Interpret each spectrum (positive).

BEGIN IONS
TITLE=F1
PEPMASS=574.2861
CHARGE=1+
157.122 100 C9H17O2+
367.212 83 C20H31O6+
241.180 73 C14H25O3+
139.112 61 C9H15O+
223.170 55 C14H23O2+
385.224 32
203.128 29 C10H19O4+
195.175 24 C13H23O+
349.202 14 C20H29O5+
109.029 14 C6H5O2+
END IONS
Tentative composition C27H44NO12+. Estimated probability 0.81. Elutes at 6.4 min.

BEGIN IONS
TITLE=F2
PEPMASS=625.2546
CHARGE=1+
325.107 100 C19H17O5+
351.086 60 C20H15O6+
307.097 28 C19H15O4+
462.192 22 C27H28NO6+
293.081 13 C18H13O4+
121.065 11 C8H9O+
201.055 6 C12H9O3+
138.092 4 C8H12NO+
164.070 3
265.087 3
END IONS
[M+H]+ of C36H36N2O8; probably Grossamide or its isomer, COc1cc(C2Oc3c(OC)cc(C=CC(=O)NCCc4ccc(O)cc4)cc3C2C(=O)NCCc2ccc(O)cc2)ccc1O or a near isomer. Class: 2-arylbenzofuran flavonoids. Estimated probability 0.85. Elutes at 6.5 min.
Candidates for C36H36N2O8 [M+H]+, with the chance of each: Grossamide or its isomer, COc1cc(C2Oc3c(OC)cc(C=CC(=O)NCCc4ccc(O)cc4)cc3C2C(=O)NCCc2ccc(O)cc2)ccc1O: 0.36; COc1cc(C=C(C(=O)NCCc2ccc(O)cc2)C(=Cc2ccc(O)c(OC)c2)C(=O)NCCc2ccc(O)cc2)ccc1O: 0.05; COc1cc(O)cc(C2Oc3c(OC)cc(C=CC(=O)NCCc4ccc(O)cc4)cc3C2C(=O)NCCc2ccc(O)cc2)c1: 0.03; none of these: 0.56

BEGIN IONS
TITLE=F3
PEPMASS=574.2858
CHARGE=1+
241.180 100 C14H25O3+
223.169 82 C14H23O2+
385.222 46 C20H33O7+
157.122 43 C9H17O2+
195.175 41 C13H23O+
367.212 33 C20H31O6+
153.127 24 C10H17O+
205.159 21 C14H21O+
139.112 20 C9H15O+
127.039 19 C6H7O3+
END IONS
Tentative composition C27H44NO12+. Estimated probability 0.81. Elutes at 6.4 min.

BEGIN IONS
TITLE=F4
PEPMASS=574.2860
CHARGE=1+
241.180 100 C14H25O3+
223.169 83 C14H23O2+
157.122 57 C9H17O2+
367.210 45
385.222 43 C20H33O7+
195.175 34 C13H23O+
139.112 32 C9H15O+
127.039 19 C6H7O3+
349.203 16
71.050 16 C4H7O+
END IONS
Tentative composition C27H44NO12+. Estimated probability 0.81. Elutes at 6.4 min.

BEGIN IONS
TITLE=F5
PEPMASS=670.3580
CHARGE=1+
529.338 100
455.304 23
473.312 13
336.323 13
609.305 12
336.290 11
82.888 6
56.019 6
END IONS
Losses from the precursor: C2H8NO4P to 529.338. Ranked ion formulas (unconfirmed): C37H52NO10+ (score 0.48, explains 75%). Elutes at 6.5 min.

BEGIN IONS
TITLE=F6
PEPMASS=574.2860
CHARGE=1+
157.122 100 C9H17O2+
367.212 83 C20H31O6+
241.180 81 C14H25O3+
139.112 70 C9H15O+
223.169 51 C14H23O2+
195.175 30 C13H23O+
203.128 29 C10H19O4+
385.223 29 C20H33O7+
109.029 22 C6H5O2+
111.117 17 C8H15+
END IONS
Tentative composition C27H44NO12+. Estimated probability 0.81. Elutes at 6.4 min.

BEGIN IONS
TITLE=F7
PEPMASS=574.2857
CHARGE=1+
157.122 100 C9H17O2+
241.180 84 C14H25O3+
139.112 82 C9H15O+
223.169 65 C14H23O2+
127.039 47 C6H7O3+
195.175 35 C13H23O+
203.127 31 C10H19O4+
385.221 31
367.212 15 C20H31O6+
109.029 14 C6H5O2+
END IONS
Tentative composition C27H44NO12+. Estimated probability 0.81. Elutes at 6.4 min.

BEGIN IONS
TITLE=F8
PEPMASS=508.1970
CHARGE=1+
163.039 100 C9H7O3+
371.113 81 C20H19O7+
191.034 78 C10H7O4+
329.102 56 C18H17O6+
121.065 11 C8H9O+
508.199 7 C28H30NO8+ precursor
181.086 5 C10H13O3+
336.323 5
195.066 5 C10H11O4+
139.076 4 C8H11O2+
END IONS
Tentative composition C28H30NO8+. Estimated probability 0.61. Elutes at 6.4 min.

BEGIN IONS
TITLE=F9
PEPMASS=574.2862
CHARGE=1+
241.180 100 C14H25O3+
157.122 95 C9H17O2+
139.112 81 C9H15O+
223.169 79 C14H23O2+
127.039 50 C6H7O3+
203.128 49 C10H19O4+
385.222 48 C20H33O7+
195.175 43 C13H23O+
367.212 21 C20H31O6+
109.029 19 C6H5O2+
END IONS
Tentative composition C27H44NO12+. Estimated probability 0.81. Elutes at 6.4 min.

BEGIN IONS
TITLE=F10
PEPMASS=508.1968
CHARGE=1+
195.065 100 C10H11O4+
328.094 53 C18H16O6+•
153.055 31 C8H9O3+
121.065 25 C8H9O+
136.076 24 C8H10NO+
345.135 23
149.060 21 C9H9O2+
164.070 17 C9H10NO2+
371.113 12 C20H19O7+
508.198 12 C28H30NO8+ precursor
END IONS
Tentative composition C28H30NO8+. Estimated probability 0.71. Elutes at 6.5 min.

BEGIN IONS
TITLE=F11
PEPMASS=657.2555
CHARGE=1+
385.103 100 C19H17N2O7+
339.097 82 C18H15N2O5+
367.093 81 C19H15N2O6+
625.229 43 C34H33N4O8+ loss of CH4O
285.124 13 C16H17N2O3+
307.071 7 C17H11N2O4+
114.083 5
176.854 4
55.042 4
END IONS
Tentative composition C35H37N4O9+. Class: Tetrapyrroles and derivatives. Estimated probability 0.77. Elutes at 6.4 min.

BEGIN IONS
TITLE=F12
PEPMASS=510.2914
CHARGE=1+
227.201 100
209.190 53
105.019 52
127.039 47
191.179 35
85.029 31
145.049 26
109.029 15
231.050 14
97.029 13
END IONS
Ranked ion formulas (unconfirmed): C23H44NO11+ (score 0.79, explains 84%). Top candidate: [M+NH4]+ of C23H40O11. If C23H44NO11+: main product ions: 231.050 C9H11O7+, 227.201 C14H27O2+, 209.190 C14H25O+, 191.179 C14H23+, 145.049 C6H9O4+, 127.039 C6H7O3+, 109.029 C6H5O2+, 105.019 C3H5O4+, 97.029 C5H5O2+, 85.029 C4H5O2+. Elutes at 6.4 min.

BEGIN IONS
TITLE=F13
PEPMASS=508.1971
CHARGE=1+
163.039 100 C9H7O3+
371.113 78 C20H19O7+
191.034 64 C10H7O4+
329.103 53 C18H17O6+
195.066 11 C10H11O4+
121.065 7 C8H9O+
181.086 6 C10H13O3+
304.725 4
64.095 4
END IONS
Tentative composition C28H30NO8+. Estimated probability 0.61. Elutes at 6.5 min.

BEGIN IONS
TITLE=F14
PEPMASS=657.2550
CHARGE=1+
385.103 100 C19H17N2O7+
339.098 89 C18H15N2O5+
367.092 86 C19H15N2O6+
625.230 42 C34H33N4O8+ loss of CH4O
285.123 10 C16H17N2O3+
303.136 7
438.204 5
657.252 4 C35H37N4O9+ precursor
349.082 4 C19H13N2O5+
138.055 4
END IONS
Tentative composition C35H37N4O9+. Class: Tetrapyrroles and derivatives. Estimated probability 0.77. Elutes at 6.4 min.

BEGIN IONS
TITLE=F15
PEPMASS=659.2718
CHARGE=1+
504.176 100 C27H26N3O7+
337.118 68 C19H17N2O4+
463.174 60
627.246 56 C34H35N4O8+ loss of CH4O
464.182 55 C25H26N3O6+
536.206 41 C33H30NO6+
204.066 40 C11H10NO3+
476.182 29 C26H26N3O6+
460.188 28 C26H26N3O5+
506.193 28 C27H28N3O7+
END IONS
C35H39N4O9+; most likely C35H38N4O9 as [M+H]+. No structure assigned. This scan alone may not settle the call. Estimated probability 0.78. Elutes at 6.5 min.
Candidates for C35H38N4O9 [M+H]+, with the chance of each: COC(=O)C1C(=O)c2c([nH]c(Cc3[nH]c(C=O)c(C)c3CCO)c2C)C1c1[nH]c(C=C2NC(=O)C(C3CO3)=C2C)c(C)c1CCC(=O)O (in silico): 0.14; none of these: 0.86

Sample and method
Study organism: Viridiplantae
Instrument: Orbitrap Fusion
Setting: botanical garden, adult live plants
Title: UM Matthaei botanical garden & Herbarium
Tags: Plant peptides
